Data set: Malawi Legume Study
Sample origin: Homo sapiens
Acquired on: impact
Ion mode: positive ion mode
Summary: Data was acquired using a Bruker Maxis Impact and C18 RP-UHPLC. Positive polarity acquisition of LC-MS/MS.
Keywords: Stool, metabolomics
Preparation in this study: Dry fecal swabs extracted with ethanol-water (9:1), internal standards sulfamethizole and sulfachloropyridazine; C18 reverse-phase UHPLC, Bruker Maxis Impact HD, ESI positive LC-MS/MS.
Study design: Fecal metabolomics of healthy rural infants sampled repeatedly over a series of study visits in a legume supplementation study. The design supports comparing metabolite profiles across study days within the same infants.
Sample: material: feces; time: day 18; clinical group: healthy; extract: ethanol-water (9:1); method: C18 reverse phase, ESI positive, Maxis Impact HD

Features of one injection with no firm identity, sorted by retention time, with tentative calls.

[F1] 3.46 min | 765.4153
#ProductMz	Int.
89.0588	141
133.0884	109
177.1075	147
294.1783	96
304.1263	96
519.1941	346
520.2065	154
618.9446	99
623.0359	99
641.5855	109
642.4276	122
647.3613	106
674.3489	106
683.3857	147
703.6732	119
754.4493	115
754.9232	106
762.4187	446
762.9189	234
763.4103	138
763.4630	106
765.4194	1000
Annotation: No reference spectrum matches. No formula scored well. Losses from the precursor: C3H9NO2 to 674.3489. By mass alone: 89.0588 C4H9O2+.

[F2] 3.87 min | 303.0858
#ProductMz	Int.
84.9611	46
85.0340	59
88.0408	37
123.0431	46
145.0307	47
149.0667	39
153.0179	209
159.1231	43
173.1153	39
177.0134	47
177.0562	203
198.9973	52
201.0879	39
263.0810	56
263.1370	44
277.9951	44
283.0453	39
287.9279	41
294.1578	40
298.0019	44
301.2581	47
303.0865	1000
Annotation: Tentative composition C16H15O6+.

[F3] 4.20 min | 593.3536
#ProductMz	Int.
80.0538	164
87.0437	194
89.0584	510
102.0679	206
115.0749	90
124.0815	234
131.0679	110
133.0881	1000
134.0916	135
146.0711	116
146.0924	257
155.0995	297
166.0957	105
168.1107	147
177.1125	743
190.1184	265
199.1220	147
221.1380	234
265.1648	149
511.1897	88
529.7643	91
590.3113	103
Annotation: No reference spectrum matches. No formula scored well. By mass alone: 89.0584 C4H9O2+, 87.0437 C4H7O2+.

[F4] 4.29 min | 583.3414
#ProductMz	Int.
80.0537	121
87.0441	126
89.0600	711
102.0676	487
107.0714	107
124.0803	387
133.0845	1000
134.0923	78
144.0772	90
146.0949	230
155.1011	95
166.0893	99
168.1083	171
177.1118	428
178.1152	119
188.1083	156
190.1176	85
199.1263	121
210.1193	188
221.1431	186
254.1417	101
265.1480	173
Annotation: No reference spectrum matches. No formula scored well. By mass alone: 89.0600 C4H9O2+, 87.0441 C4H7O2+.

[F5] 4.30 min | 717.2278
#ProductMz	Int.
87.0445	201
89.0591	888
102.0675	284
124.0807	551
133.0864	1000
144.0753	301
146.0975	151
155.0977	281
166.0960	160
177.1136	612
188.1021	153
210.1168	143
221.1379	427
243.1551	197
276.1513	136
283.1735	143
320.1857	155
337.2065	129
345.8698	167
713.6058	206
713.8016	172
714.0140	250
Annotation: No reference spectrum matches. No formula scored well. By mass alone: 146.0975 C10H12N+, 89.0591 C4H9O2+, 87.0445 C4H7O2+.

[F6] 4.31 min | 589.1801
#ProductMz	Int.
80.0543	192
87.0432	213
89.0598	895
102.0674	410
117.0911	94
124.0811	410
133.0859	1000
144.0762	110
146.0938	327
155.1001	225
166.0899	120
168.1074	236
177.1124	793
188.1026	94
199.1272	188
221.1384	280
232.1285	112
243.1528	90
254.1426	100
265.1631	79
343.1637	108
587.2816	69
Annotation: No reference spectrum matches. No formula scored well. By mass alone: 144.0762 C5H10N3O2+, 89.0598 C4H9O2+, 87.0432 C4H7O2+.

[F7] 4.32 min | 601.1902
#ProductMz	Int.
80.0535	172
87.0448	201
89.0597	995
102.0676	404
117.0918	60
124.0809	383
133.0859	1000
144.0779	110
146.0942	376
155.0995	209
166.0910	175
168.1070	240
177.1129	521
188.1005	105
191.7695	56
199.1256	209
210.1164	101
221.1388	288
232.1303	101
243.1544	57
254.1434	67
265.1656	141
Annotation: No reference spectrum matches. No formula scored well. By mass alone: 117.0918 C6H13O2+, 89.0597 C4H9O2+, 87.0448 C4H7O2+.

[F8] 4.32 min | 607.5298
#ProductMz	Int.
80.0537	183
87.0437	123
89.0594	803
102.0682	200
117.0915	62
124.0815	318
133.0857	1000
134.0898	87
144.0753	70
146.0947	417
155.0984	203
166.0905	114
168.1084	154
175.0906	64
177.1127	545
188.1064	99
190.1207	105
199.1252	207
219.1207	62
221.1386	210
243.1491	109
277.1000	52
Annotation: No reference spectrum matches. No formula scored well. By mass alone: 89.0594 C4H9O2+, 87.0437 C4H7O2+.

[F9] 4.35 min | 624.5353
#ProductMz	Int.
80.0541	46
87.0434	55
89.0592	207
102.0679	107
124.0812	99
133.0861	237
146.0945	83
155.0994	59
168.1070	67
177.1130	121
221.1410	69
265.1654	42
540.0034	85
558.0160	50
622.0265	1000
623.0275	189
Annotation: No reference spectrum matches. No formula scored well. By mass alone: 89.0592 C4H9O2+, 87.0434 C4H7O2+.

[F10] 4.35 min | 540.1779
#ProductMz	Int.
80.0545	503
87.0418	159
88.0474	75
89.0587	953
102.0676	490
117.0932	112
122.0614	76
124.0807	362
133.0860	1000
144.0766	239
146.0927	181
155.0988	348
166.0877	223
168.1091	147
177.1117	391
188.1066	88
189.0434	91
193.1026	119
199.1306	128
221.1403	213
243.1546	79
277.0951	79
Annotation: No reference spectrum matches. No formula scored well. By mass alone: 122.0614 C7H8NO+, 89.0587 C4H9O2+.

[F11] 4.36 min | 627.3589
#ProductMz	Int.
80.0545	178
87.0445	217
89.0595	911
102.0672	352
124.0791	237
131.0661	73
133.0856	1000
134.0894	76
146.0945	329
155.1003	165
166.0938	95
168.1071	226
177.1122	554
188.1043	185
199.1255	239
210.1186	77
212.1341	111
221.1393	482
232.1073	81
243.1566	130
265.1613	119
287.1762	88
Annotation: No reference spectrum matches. No formula scored well. By mass alone: 89.0595 C4H9O2+, 87.0445 C4H7O2+.

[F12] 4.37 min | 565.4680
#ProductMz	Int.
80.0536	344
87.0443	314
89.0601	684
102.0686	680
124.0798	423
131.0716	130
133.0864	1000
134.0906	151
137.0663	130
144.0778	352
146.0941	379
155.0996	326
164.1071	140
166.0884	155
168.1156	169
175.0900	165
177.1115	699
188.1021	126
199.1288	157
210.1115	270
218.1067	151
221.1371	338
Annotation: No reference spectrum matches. No formula scored well. By mass alone: 89.0601 C4H9O2+, 87.0443 C4H7O2+.

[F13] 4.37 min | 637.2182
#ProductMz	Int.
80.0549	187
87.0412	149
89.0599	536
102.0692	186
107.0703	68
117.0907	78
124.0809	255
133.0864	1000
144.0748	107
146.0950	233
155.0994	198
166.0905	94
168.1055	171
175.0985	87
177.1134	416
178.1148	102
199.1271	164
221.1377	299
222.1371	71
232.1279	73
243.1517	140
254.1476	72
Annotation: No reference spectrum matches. No formula scored well. By mass alone: 107.0703 C4H11O3+, 89.0599 C4H9O2+.

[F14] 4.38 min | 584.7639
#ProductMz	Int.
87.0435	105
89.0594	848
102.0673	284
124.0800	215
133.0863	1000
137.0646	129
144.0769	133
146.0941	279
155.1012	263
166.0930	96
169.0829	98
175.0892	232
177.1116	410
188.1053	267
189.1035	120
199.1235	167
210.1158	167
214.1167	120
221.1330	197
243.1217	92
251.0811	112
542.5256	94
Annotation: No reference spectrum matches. No formula scored well. By mass alone: 89.0594 C4H9O2+, 87.0435 C4H7O2+.

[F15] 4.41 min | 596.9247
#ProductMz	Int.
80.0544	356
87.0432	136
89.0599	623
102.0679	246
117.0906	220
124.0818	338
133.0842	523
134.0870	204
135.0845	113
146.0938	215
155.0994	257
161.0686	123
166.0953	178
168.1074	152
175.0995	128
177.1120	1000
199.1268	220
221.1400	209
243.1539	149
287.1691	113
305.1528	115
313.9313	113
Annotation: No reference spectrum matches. No formula scored well. By mass alone: 89.0599 C4H9O2+, 87.0432 C4H7O2+.

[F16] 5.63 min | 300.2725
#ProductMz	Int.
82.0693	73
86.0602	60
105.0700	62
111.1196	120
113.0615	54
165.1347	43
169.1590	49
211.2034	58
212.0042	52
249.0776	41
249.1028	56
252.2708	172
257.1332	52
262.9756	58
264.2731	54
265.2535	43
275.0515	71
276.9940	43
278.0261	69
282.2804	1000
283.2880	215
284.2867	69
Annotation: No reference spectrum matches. No formula scored well. By mass alone: 86.0602 C4H8NO+.
